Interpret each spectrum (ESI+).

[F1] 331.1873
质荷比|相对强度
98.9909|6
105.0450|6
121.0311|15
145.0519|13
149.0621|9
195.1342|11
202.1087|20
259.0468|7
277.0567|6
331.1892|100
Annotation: Tentative composition C18H28NaO4+. This scan alone may not settle the call. Retention 5.5 min.

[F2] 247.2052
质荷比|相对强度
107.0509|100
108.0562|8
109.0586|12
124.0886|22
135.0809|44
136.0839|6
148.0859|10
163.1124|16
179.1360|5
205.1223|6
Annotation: Tentative composition C17H27O+. Much of the strong signal is not assigned to this ion. Retention 6.6 min.

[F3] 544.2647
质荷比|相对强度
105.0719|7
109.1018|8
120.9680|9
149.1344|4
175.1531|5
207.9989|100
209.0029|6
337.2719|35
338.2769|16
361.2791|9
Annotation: Likely the lipid LPS 18:2 (C24H44NO9P, [M+Na]+). Retention 5.6 min.
Assigned peaks: 109.1018 C8H13+; 120.9680 C2H2O4P+; 207.9989 C3H8NNaO6P+; 337.2719 C19H38NaO3+

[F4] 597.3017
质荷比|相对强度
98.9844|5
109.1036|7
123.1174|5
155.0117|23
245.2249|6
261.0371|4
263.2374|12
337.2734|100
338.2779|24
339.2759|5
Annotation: Likely the lipid LPI 18:2 (C27H49O12P, [M+H]+). This scan alone may not settle the call. Retention 5.6 min.
Assigned peaks: 98.9844 H4O4P+; 123.1174 C9H15+; 261.0371 C6H14O9P+; 263.2374 C18H31O+; 337.2734 C21H37O3+

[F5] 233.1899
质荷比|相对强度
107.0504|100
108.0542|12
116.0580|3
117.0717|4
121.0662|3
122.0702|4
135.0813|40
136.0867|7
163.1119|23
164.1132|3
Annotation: Tentative composition C16H25O+. This spectrum alone may not be enough to confirm it. Retention 6.4 min.

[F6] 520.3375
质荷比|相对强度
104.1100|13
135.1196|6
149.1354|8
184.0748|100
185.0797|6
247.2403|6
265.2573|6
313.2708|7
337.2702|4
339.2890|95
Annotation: Tentative composition C26H51NO7P+. This scan alone may not settle the call. Retention 5.9 min.

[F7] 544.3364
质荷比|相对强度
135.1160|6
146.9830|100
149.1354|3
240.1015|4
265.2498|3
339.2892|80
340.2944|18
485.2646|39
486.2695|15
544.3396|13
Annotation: Composition C26H52NNaO7P+; not identified further. Retention 6.1 min.
Assigned peaks: 135.1160 C10H15+; 339.2892 C21H39O3+; 485.2646 C23H43NaO7P+ (loss of C3H9N); 544.3396 precursor

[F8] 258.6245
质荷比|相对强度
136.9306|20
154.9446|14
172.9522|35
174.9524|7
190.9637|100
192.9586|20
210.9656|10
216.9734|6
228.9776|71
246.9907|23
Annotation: Likely inorganic or metal-containing ion. Retention 5.7 min.

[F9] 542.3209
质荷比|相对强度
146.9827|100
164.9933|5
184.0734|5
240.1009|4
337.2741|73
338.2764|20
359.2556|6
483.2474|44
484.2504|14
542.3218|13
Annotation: C26H50NNaO7P+; most likely C26H50NO7P as [M+Na]+. No structure assigned. Likely class: Glycerophospholipids. Retention 5.7 min.
Assigned peaks: 146.9827 C2H5NaO4P+; 164.9933 C2H7NaO5P+; 337.2741 C21H37O3+; 359.2556 C21H36NaO3+; 483.2474 C23H41NaO7P+ (loss of C3H9N); 542.3218 precursor

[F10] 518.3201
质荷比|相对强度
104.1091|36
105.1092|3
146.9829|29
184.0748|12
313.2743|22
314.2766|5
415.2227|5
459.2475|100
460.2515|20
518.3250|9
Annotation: Likely the lipid LPC 16:0 (C24H50NO7P, [M+Na]+). This scan alone may not settle the call. Retention 6.0 min.
Assigned peaks: 313.2743 C19H37O3+; 415.2227 C19H37NaO6P+; 459.2475 C21H41NaO7P+ (loss of C3H9N); 518.3250 precursor

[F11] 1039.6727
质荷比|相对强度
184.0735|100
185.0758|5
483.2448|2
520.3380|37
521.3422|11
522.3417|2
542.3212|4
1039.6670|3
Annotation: Tentative composition C52H101N2O14P2+. Retention 5.8 min.
Assigned peaks: 184.0735 C5H15NO4P+; 1039.6670 precursor

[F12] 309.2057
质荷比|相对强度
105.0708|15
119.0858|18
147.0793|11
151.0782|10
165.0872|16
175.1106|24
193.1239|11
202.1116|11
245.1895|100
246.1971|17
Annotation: Composition C18H29O4+; not identified further. This scan alone may not settle the call. Retention 5.5 min.
Assigned peaks: 105.0708 C8H9+; 119.0858 C9H11+; 245.1895 C17H25O+ (loss of CH2O2 + H2O); 246.1971 C17H26O+•

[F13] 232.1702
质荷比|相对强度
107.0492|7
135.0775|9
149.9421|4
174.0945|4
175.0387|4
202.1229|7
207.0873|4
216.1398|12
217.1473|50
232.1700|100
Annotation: C15H22NO+; most likely C15H21NO as [M+H]+. No structure assigned. This scan alone may not settle the call. Retention 6.6 min.
Assigned peaks: 107.0492 C7H7O+; 202.1229 C13H16NO+ (loss of C2H6); 217.1473 C14H19NO+•; 232.1700 precursor
Chance of each structure for C15H21NO [M+H]+: 0.13 Metazocine, CC1C2Cc3ccc(O)cc3C1(C)CCN2C; 0.87 not listed

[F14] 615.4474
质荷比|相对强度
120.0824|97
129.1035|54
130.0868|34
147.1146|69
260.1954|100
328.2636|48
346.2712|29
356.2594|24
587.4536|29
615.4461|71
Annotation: Tentative composition C35H59N4O5+. Retention 6.2 min.

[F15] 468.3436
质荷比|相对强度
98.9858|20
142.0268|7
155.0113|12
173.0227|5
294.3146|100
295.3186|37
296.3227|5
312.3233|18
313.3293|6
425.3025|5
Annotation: Likely the lipid LPE O-18:0 (C23H50NO6P, [M+H]+). This scan alone may not settle the call. Retention 6.7 min.
Assigned peaks: 142.0268 C2H9NO4P+; 155.0113 C3H8O5P+; 294.3146 C20H40N+; 425.3025 C21H46O6P+ (loss of C2H5N)

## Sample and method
Species: Trachymyrmex septentrionalis
Acquired on: maXis
Material: ants
Extract: dichloromethane:methanol 2:1
Method: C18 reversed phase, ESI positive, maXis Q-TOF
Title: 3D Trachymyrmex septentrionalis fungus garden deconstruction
